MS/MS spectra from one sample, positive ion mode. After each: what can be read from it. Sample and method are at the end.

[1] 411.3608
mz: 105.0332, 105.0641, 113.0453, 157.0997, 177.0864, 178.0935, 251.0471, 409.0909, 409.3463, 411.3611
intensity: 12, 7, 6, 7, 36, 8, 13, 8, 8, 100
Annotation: Ion formula probably C29H47O+. Another ion of the same compound would help confirm this. tR 9.2 min.

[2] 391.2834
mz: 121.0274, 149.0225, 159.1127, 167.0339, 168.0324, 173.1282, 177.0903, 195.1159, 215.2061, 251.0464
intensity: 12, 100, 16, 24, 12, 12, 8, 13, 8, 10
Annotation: Likely formula C24H38O4 ([M+H]+, ion C24H39O4+). Likely class: Benzene and substituted derivatives. (p = 0.71). tR 8.5 min.
Peak formulas, by exact mass: m/z 121.0274 C7H5O2+; m/z 149.0225 C8H5O3+; m/z 167.0339 C8H7O4+; m/z 177.0903 C11H13O2+; m/z 195.1159 C15H15+
Candidates for C24H38O4 [M+H]+, with the chance of each: bis(6-methylheptan-3-yl) benzene-1,2-dicarboxylate, CCC(CCC(C)C)OC(=O)c1ccccc1C(=O)OC(CC)CCC(C)C, p=0.04; bis(6-methylheptan-2-yl) benzene-1,2-dicarboxylate, CC(C)CCCC(C)OC(=O)c1ccccc1C(=O)OC(C)CCCC(C)C, p=0.03; CCCCCCC(C)OC(=O)c1ccccc1C(=O)OC(C)CCCCCC, p=0.03; not listed, p=0.90

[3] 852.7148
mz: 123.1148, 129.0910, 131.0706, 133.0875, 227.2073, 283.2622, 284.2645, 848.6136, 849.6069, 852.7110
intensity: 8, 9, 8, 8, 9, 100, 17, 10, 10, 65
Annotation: Ion formula probably C54H94NO6+. tR 9.1 min.
Peak formulas, by exact mass: m/z 123.1148 C9H15+; m/z 129.0910 C7H13O2+; m/z 131.0706 C6H11O3+; m/z 283.2622 C18H35O2+; m/z 852.7110 precursor

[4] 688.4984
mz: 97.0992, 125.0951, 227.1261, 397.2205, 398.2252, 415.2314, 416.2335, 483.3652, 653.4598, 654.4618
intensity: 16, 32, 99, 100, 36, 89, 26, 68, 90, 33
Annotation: The ion is C37H70NO10+. (p = 0.96). tR 8.2 min.
Peak formulas, by exact mass: m/z 97.0992 C7H13+; m/z 125.0951 C8H13O+; m/z 227.1261 C12H19O4+; m/z 415.2314 C21H35O8+; m/z 483.3652 C28H51O6+; m/z 653.4598 C37H65O9+ (loss of H2O + NH3)

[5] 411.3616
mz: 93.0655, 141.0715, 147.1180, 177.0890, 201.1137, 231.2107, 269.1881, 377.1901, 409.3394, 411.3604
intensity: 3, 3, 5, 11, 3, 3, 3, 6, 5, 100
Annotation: Ion formula probably C29H47O+. May be an in-source fragment. tR 9.4 min.

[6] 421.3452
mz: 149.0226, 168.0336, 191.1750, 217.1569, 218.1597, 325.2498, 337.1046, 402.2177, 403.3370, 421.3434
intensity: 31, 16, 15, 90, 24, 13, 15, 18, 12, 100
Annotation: Ion formula probably C30H45O+. A better scan would help confirm this. tR 8.8 min.

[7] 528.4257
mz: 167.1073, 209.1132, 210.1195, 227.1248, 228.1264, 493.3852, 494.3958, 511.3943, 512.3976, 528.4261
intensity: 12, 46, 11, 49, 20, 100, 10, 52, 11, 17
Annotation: Ion formula probably C30H58NO6+. Another ion of the same compound would help confirm this. (p = 0.84). tR 8.6 min.
Peak formulas, by exact mass: m/z 167.1073 C10H15O2+; m/z 227.1248 C12H19O4+; m/z 493.3852 C30H53O5+ (loss of H2O + NH3); m/z 511.3943 C30H55O6+ (loss of NH3); m/z 528.4261 precursor

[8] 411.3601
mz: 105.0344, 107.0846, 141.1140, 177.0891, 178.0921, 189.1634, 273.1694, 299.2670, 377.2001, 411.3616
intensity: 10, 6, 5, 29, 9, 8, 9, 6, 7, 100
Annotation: Ion formula probably C29H47O+. Another ion of the same compound would help confirm this. tR 9.3 min.

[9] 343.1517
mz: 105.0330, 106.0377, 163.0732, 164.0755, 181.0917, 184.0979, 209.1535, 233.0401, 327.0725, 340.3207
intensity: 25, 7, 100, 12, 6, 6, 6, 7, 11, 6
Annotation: Tentatively Di(propylene glycol) dibenzoate, CC(COCC(C)OC(=O)c1ccccc1)OC(=O)c1ccccc1 (C20H22O5, [M+H]+). A better scan would help confirm this. (p = 0.56). tR 8.6 min.
Peak formulas, by exact mass: m/z 105.0330 C7H5O+; m/z 163.0732 C10H11O2+
Candidates for C20H22O5 [M+H]+, with the chance of each: Di(propylene glycol) dibenzoate, CC(COCC(C)OC(=O)c1ccccc1)OC(=O)c1ccccc1, p=0.56; 3-(3-benzoyloxypropoxy)propyl benzoate, O=C(OCCCOCCCOC(=O)c1ccccc1)c1ccccc1, p=0.10; 2-(2-benzoyloxypropoxy)propyl benzoate, CC(COC(=O)c1ccccc1)OCC(C)OC(=O)c1ccccc1, p=0.08; 3-(2-benzoyloxypropoxy)propyl benzoate, CC(COCCCOC(=O)c1ccccc1)OC(=O)c1ccccc1, p=0.03; not listed, p=0.23

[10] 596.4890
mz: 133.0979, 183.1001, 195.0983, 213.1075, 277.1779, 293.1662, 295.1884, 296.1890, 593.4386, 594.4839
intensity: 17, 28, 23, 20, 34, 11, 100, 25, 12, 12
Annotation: Likely formula C35H62O6 ([M+NH4]+, ion C35H66NO6+). A better scan would help confirm this. (p = 0.84). tR 9.3 min.
Peak formulas, by exact mass: m/z 183.1001 C10H15O3+; m/z 195.0983 C11H15O3+; m/z 277.1779 C17H25O3+; m/z 295.1884 C17H27O4+

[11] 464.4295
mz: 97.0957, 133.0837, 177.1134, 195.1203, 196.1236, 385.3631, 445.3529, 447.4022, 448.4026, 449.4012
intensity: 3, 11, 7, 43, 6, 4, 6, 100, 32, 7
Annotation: Tentatively 2-[2-[2-(2-octadecoxyethoxy)ethoxy]ethoxy]ethanol, CCCCCCCCCCCCCCCCCCOCCOCCOCCOCCO or a related isomer (C26H54O5, [M+NH4]+). (p = 0.61). tR 8.7 min.
Peak formulas, by exact mass: m/z 195.1203 C8H19O5+; m/z 447.4022 C26H55O5+ (loss of NH3)
Candidates for C26H54O5 [M+NH4]+, with the chance of each: 2-[2-[2-(2-octadecoxyethoxy)ethoxy]ethoxy]ethanol, CCCCCCCCCCCCCCCCCCOCCOCCOCCOCCO, p=0.61; not listed, p=0.39

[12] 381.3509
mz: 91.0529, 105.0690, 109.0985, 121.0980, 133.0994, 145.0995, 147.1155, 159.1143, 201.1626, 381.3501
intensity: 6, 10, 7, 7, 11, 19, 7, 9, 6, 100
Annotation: Ion formula probably C28H45+. (p = 0.61). tR 8.2 min.
Peak formulas, by exact mass: m/z 91.0529 C7H7+; m/z 105.0690 C8H9+; m/z 133.0994 C10H13+; m/z 145.0995 C11H13+; m/z 147.1155 C11H15+; m/z 159.1143 C12H15+; m/z 201.1626 C15H21+; m/z 381.3501 precursor
Candidates for C28H44 [M+H]+, with the chance of each: C=C(CCC(C)C1CCC2C3CC=C4C=CCCC4(C)C3CCC12C)C(C)C, p=0.14; CC(C)C(C)C=CC(C)C1CCC2C3=CCC4CC=CCC4(C)C3CCC21C, p=0.11; CC(C)CC=CC(C)C1CCC2C3=CC=C4CC(C)CCC4(C)C3CCC21C, p=0.06; not listed, p=0.69

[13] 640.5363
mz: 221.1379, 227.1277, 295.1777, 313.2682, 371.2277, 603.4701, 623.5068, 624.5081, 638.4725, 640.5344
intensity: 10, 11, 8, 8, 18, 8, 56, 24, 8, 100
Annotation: Ion formula probably C34H74NO9+. A better scan would help confirm this. (p = 0.73). tR 8.6 min.
Peak formulas, by exact mass: m/z 227.1277 C12H19O4+; m/z 371.2277 C16H35O9+; m/z 623.5068 C34H71O9+ (loss of NH3); m/z 640.5344 precursor

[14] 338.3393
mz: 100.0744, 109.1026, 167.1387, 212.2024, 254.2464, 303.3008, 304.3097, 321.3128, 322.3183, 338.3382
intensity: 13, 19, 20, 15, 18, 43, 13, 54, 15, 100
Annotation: Tentatively the lipid FA 22:1 amide (C22H43NO, [M+H]+). (p = 0.56). tR 8.4 min.
Peak formulas, by exact mass: m/z 100.0744 C5H10NO+; m/z 254.2464 C16H32NO+ (loss of C6H12); m/z 303.3008 C22H39+ (loss of H2O + NH3); m/z 321.3128 C22H41O+ (loss of NH3); m/z 338.3382 precursor

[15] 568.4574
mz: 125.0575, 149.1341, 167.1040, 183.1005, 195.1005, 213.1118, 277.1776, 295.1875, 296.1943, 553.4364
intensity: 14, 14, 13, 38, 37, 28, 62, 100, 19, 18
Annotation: Ion formula probably C33H62NO6+. (p = 0.61). tR 8.8 min.
Peak formulas, by exact mass: m/z 125.0575 C7H9O2+; m/z 167.1040 C10H15O2+; m/z 183.1005 C10H15O3+; m/z 195.1005 C11H15O3+; m/z 213.1118 C11H17O4+; m/z 277.1776 C17H25O3+; m/z 295.1875 C17H27O4+

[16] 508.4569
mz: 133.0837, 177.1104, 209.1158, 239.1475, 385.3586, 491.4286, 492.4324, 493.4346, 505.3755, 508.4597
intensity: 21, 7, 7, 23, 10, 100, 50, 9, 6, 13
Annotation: Tentatively 2-[2-[2-[2-(2-octadecoxyethoxy)ethoxy]ethoxy]ethoxy]ethanol, CCCCCCCCCCCCCCCCCCOCCOCCOCCOCCOCCO or a related isomer (C28H58O6, [M+NH4]+). A better scan would help confirm this. (p = 0.50). tR 8.7 min.
Peak formulas, by exact mass: m/z 239.1475 C10H23O6+; m/z 491.4286 C28H59O6+ (loss of NH3); m/z 508.4597 precursor
Candidates for C28H58O6 [M+NH4]+, with the chance of each: 2-[2-[2-[2-(2-octadecoxyethoxy)ethoxy]ethoxy]ethoxy]ethanol, CCCCCCCCCCCCCCCCCCOCCOCCOCCOCCOCCO, p=0.40; not listed, p=0.60

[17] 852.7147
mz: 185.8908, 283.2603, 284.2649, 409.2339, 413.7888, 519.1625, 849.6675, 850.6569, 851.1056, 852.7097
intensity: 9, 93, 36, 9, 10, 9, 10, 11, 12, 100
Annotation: Ion formula probably C54H94NO6+. tR 9.2 min.
Peak formulas, by exact mass: m/z 283.2603 C18H35O2+; m/z 409.2339 C26H33O4+; m/z 852.7097 precursor

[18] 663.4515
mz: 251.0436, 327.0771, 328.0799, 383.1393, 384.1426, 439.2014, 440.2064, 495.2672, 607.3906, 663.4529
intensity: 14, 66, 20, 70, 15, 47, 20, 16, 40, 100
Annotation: Tentatively Tris(2,4-di-tert-butylphenyl)phosphate, CC(C)(C)c1ccc(OP(=O)(Oc2ccc(C(C)(C)C)cc2C(C)(C)C)Oc2ccc(C(C)(C)C)cc2C(C)(C)C)c(C(C)(C)C)c1 (C42H63O4P, [M+H]+). Likely class: Organic phosphoric acids and derivatives. (p = 0.70). tR 8.9 min.
Peak formulas, by exact mass: m/z 251.0436 C12H12O4P+; m/z 383.1393 C22H24O4P+; m/z 439.2014 C26H32O4P+; m/z 495.2672 C30H40O4P+; m/z 607.3906 C38H56O4P+ (loss of C4H8); m/z 663.4529 precursor
Candidates for C42H63O4P [M+H]+, with the chance of each: Tris(2,4-di-tert-butylphenyl)phosphate, CC(C)(C)c1ccc(OP(=O)(Oc2ccc(C(C)(C)C)cc2C(C)(C)C)Oc2ccc(C(C)(C)C)cc2C(C)(C)C)c(C(C)(C)C)c1, p=0.70; not listed, p=0.30

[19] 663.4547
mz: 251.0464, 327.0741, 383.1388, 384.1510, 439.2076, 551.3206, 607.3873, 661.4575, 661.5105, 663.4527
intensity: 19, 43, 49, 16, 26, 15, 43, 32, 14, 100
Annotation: Ion formula probably C42H64O4P+. (p = 0.59). tR 8.9 min.
Peak formulas, by exact mass: m/z 327.0741 C18H16O4P+; m/z 383.1388 C22H24O4P+; m/z 551.3206 C34H48O4P+; m/z 607.3873 C38H56O4P+ (loss of C4H8); m/z 663.4527 precursor
Candidates for C42H63O4P [M+H]+, with the chance of each: Tris(2,4-di-tert-butylphenyl)phosphate, CC(C)(C)c1ccc(OP(=O)(Oc2ccc(C(C)(C)C)cc2C(C)(C)C)Oc2ccc(C(C)(C)C)cc2C(C)(C)C)c(C(C)(C)C)c1, p=0.15; tris[3,5-di(butan-2-yl)phenyl] phosphate, CCC(C)c1cc(OP(=O)(Oc2cc(C(C)CC)cc(C(C)CC)c2)Oc2cc(C(C)CC)cc(C(C)CC)c2)cc(C(C)CC)c1, p=0.03; not listed, p=0.82

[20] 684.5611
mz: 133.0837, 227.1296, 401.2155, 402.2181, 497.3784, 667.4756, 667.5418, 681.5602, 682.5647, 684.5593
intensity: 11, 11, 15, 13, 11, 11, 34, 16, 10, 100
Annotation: Ion formula probably C36H78NO10+. This spectrum alone may not be enough to confirm it. tR 8.6 min.

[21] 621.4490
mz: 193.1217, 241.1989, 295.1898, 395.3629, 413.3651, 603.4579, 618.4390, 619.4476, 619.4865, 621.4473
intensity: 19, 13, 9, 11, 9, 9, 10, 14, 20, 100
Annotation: Ion formula probably C38H62NaO5+. Another ion of the same compound would help confirm this. tR 9.4 min.

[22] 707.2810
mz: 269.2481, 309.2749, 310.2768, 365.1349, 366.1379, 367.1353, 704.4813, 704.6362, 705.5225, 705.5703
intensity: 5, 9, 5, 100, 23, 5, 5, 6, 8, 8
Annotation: Tentatively Di(propylene glycol) dibenzoate, CC(COCC(C)OC(=O)c1ccccc1)OC(=O)c1ccccc1 (C20H22O5, [2M+Na]+). Likely class: Benzene and substituted derivatives. Another ion of the same compound would help confirm this. (p = 0.56). tR 9.1 min.
Peak formulas, by exact mass: m/z 269.2481 C17H33O2+

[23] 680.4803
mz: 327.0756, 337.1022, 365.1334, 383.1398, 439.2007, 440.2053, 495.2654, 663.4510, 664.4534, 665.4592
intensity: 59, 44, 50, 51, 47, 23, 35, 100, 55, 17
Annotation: Likely Tris(2,4-di-tert-butylphenyl)phosphate, CC(C)(C)c1ccc(OP(=O)(Oc2ccc(C(C)(C)C)cc2C(C)(C)C)Oc2ccc(C(C)(C)C)cc2C(C)(C)C)c(C(C)(C)C)c1 (C42H63O4P, [M+NH4]+). (p = 0.82). tR 8.9 min.
Peak formulas, by exact mass: m/z 383.1398 C22H24O4P+; m/z 439.2007 C26H32O4P+; m/z 495.2654 C30H40O4P+; m/z 663.4510 C42H64O4P+ (loss of NH3)
Candidates for C42H63O4P [M+NH4]+, with the chance of each: Tris(2,4-di-tert-butylphenyl)phosphate, CC(C)(C)c1ccc(OP(=O)(Oc2ccc(C(C)(C)C)cc2C(C)(C)C)Oc2ccc(C(C)(C)C)cc2C(C)(C)C)c(C(C)(C)C)c1, p=0.82; not listed, p=0.18

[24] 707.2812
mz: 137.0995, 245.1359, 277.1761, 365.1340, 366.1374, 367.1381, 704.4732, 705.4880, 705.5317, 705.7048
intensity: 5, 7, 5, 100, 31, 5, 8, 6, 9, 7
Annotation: Tentatively Di(propylene glycol) dibenzoate, CC(COCC(C)OC(=O)c1ccccc1)OC(=O)c1ccccc1 (C20H22O5, [2M+Na]+). Another ion of the same compound would help confirm this. (p = 0.57). tR 8.8 min.

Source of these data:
Source: Homo sapiens
Instrument: maXis
Preparation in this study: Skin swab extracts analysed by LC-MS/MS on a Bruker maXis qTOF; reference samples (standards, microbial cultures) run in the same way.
Material: skin swab
Dataset: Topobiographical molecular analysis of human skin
